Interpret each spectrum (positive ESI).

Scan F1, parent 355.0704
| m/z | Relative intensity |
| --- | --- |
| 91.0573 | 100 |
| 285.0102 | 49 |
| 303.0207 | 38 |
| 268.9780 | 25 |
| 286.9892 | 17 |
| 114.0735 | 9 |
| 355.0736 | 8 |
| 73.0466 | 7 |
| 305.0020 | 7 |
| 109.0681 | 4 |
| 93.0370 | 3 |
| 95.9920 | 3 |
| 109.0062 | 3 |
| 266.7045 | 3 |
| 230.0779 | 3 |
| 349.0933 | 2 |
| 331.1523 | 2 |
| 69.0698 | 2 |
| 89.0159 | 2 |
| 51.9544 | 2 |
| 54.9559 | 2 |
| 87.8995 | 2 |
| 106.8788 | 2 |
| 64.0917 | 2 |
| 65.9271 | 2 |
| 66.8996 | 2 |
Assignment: Reads as siloxane background ion. A better scan would help confirm this. (p = 0.93). It comes off at 25.8 min.

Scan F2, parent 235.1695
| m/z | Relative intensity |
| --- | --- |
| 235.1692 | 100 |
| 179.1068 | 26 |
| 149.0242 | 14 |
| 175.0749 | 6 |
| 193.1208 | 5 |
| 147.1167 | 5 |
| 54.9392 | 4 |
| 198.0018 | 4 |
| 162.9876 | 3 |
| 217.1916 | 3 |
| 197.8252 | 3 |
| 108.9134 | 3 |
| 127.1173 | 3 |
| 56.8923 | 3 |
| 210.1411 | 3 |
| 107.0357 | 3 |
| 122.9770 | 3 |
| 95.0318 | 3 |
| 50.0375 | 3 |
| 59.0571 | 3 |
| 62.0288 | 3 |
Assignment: Ion formula probably C15H23O2+. It comes off at 25.3 min.

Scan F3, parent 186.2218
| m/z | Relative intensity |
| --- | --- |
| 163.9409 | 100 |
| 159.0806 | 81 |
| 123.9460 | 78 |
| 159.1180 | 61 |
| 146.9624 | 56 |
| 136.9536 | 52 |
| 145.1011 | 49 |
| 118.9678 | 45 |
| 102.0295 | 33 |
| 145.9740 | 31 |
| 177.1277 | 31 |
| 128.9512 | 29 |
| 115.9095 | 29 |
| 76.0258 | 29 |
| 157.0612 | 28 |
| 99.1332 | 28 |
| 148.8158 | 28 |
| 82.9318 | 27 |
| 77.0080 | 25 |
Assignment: The ion is C12H28N+. Much of the strong signal is not assigned to this ion. It comes off at 25.0 min.

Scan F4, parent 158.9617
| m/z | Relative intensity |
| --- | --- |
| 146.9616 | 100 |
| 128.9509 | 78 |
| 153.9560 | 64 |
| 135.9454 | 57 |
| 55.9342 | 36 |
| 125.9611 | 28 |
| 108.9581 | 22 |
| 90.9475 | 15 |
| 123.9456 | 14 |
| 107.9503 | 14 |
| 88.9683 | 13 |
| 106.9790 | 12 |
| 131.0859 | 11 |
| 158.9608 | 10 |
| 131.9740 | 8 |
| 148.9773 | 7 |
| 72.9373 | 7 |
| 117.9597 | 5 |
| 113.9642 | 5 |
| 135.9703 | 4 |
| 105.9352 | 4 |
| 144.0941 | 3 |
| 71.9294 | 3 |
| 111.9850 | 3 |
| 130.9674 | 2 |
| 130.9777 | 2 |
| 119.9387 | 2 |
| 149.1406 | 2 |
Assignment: Reads as inorganic or metal-containing ion. (p = 0.80). It comes off at 25.3 min.

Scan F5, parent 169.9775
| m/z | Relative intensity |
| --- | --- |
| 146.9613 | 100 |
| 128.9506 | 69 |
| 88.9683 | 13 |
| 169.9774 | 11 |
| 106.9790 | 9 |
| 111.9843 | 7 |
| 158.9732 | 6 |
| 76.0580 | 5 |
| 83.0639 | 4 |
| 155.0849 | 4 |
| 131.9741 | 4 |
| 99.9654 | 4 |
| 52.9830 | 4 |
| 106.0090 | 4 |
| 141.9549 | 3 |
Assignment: Reads as inorganic or metal-containing ion. (p = 0.80). It comes off at 25.0 min.

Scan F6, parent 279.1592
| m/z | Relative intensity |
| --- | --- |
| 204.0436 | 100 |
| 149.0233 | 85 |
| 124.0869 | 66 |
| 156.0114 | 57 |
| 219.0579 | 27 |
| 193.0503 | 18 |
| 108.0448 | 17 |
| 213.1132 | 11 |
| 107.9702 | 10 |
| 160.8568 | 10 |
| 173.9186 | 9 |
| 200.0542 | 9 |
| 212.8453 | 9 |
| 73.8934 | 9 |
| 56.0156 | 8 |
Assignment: Ion formula probably C16H23O4+. It comes off at 25.1 min.

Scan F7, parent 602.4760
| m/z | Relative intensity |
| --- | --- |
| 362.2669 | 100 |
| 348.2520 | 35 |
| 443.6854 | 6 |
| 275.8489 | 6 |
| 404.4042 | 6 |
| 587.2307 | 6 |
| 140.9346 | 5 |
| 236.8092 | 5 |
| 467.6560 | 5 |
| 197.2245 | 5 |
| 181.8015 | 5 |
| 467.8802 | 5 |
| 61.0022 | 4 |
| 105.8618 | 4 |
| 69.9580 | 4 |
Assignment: Ion formula probably C35H65NNaO5+. A better scan would help confirm this. (p = 0.79). It comes off at 24.6 min.
Assigned peaks: 362.2669: C20H37NNaO3+

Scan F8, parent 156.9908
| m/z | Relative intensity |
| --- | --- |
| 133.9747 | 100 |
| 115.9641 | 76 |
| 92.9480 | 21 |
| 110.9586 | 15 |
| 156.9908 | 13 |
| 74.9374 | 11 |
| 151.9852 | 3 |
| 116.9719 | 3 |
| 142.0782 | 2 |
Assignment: Reads as inorganic or metal-containing ion. (p = 0.80). It comes off at 24.9 min.

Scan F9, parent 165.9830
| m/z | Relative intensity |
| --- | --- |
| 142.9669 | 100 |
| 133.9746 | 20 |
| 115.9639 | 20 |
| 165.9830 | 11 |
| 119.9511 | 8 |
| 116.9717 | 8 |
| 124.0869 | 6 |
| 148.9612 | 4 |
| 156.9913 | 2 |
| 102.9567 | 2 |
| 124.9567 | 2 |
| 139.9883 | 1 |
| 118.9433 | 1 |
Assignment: Reads as inorganic or metal-containing ion. (p = 0.80). It comes off at 24.9 min.

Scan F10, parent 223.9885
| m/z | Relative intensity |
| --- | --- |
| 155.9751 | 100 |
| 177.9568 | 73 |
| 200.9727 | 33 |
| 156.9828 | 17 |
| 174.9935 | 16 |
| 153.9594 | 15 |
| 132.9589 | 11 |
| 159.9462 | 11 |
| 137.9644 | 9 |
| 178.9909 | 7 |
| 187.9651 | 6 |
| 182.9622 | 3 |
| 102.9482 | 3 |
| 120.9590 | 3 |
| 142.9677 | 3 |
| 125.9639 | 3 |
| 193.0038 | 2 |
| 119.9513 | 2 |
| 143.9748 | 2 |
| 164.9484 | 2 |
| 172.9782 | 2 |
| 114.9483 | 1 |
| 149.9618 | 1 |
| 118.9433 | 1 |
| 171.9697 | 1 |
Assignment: Reads as inorganic or metal-containing ion. (p = 0.80). It comes off at 24.9 min.

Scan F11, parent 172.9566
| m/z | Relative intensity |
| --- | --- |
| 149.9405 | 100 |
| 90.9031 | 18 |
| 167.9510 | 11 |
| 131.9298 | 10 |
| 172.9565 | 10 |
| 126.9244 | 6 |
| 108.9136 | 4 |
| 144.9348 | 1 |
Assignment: Reads as inorganic or metal-containing ion. (p = 0.80). It comes off at 25.0 min.

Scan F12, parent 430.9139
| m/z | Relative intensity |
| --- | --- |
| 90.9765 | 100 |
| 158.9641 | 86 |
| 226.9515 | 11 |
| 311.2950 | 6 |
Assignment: Likely salt cluster ion: C6H6O12Na7+. (p = 0.84). It comes off at 24.8 min.

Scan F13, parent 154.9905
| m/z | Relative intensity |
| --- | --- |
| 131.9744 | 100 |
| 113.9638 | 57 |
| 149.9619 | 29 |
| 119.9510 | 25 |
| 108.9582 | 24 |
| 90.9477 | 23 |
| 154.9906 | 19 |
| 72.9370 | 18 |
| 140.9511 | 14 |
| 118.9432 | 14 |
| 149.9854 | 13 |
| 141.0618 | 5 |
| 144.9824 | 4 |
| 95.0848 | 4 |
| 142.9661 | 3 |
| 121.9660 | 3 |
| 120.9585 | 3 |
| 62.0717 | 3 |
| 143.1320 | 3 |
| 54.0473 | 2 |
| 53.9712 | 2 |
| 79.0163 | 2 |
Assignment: Reads as inorganic or metal-containing ion. (p = 0.80). It comes off at 25.4 min.

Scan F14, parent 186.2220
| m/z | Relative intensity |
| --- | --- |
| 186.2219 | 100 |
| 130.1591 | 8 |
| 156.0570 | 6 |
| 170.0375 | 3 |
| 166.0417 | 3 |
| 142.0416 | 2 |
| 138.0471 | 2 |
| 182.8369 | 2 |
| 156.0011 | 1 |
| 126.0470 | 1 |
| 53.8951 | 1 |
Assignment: The ion is C12H28N+. It comes off at 25.5 min.

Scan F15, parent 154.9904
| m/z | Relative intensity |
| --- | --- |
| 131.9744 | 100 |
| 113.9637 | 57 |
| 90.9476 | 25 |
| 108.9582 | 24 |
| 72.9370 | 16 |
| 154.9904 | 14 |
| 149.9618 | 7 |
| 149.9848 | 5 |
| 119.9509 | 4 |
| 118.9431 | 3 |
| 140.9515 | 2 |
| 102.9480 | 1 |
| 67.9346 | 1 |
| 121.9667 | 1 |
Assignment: Reads as inorganic or metal-containing ion. (p = 0.80). It comes off at 25.0 min.

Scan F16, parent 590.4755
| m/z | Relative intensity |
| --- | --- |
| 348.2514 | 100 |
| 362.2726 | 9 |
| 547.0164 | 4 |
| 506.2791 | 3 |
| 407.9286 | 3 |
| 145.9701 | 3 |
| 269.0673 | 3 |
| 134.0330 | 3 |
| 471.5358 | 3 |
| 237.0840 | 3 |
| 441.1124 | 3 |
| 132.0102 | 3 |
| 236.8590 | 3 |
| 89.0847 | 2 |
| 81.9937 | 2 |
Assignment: C34H65NNaO5+; most likely C34H65NO5 as [M+Na]+. No structure assigned. Likely class: Carboxylic acids and derivatives. A better scan would help confirm this. (p = 0.93). It comes off at 24.8 min.
Assigned peaks: 348.2514: C19H35NNaO3+
Structure candidates for C34H65NO5 [M+Na]+, most likely first: CC(C)CCCCCCCCCCCC(=O)OC(CCCCCCCCCCCC(C)C)CC(=O)NCC(=O)O 30%; NAGly 15:0/17:0, CCCCCCCCCCCCCCC(=O)OC(CCCCCCCC)CCCCCCCC(=O)NCC(=O)O 17%; CCCCCCCCCCCCCCC(CC(=O)NCC(=O)O)OC(=O)CCCCCCCCCCCC(C)C 6%; other 47%

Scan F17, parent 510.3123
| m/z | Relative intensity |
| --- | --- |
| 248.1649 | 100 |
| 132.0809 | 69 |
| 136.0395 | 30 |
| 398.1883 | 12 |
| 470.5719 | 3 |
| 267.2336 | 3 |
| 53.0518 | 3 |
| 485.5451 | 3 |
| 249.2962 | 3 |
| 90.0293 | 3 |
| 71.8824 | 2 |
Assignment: Likely Cyasorb, CCCCCCCCOc1ccc(-c2nc(-c3ccc(C)cc3C)nc(-c3ccc(C)cc3C)n2)c(O)c1 (C33H39N3O2, [M+H]+). Likely class: Phenol ethers. (p = 0.82). It comes off at 24.6 min.
Assigned peaks: 132.0809: C9H10N+; 136.0395: C7H6NO2+; 248.1649: C15H22NO2+
Structure candidates for C33H39N3O2 [M+H]+, most likely first: Cyasorb, CCCCCCCCOc1ccc(-c2nc(-c3ccc(C)cc3C)nc(-c3ccc(C)cc3C)n2)c(O)c1 82%; CCCCC(CC)COc1ccc(-c2nc(-c3ccc(C)cc3C)nc(-c3ccc(C)cc3C)n2)c(O)c1 3%; other 15%

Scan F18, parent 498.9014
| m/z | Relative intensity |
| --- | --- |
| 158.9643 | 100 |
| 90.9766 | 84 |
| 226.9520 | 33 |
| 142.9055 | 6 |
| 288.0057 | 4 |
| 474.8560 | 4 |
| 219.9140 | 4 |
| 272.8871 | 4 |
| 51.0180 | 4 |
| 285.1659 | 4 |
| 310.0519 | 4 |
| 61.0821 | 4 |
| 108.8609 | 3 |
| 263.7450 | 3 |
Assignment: Likely salt cluster ion: C7H3O10F6Na6+. (p = 0.96). It comes off at 24.8 min.

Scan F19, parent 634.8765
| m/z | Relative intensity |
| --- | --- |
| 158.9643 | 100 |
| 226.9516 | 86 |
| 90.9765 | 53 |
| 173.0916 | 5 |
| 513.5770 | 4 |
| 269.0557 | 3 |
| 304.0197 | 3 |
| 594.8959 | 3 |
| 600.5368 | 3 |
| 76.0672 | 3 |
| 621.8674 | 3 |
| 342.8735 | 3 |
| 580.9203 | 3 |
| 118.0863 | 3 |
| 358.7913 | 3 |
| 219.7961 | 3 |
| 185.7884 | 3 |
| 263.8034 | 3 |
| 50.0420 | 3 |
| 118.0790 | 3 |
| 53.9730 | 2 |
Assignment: Reads as inorganic or metal-containing ion. (p = 0.80). It comes off at 24.8 min.

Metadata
Source given for the study: environmental samples
MS platform: Q Exactive
Study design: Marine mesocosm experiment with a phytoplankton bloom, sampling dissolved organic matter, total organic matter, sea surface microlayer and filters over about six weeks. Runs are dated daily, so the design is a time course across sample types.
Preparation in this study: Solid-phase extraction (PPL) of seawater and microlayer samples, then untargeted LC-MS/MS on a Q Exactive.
Extract: solid-phase extraction (PPL)
Material: total organic matter
Setting: seaspray mesocosm
Title: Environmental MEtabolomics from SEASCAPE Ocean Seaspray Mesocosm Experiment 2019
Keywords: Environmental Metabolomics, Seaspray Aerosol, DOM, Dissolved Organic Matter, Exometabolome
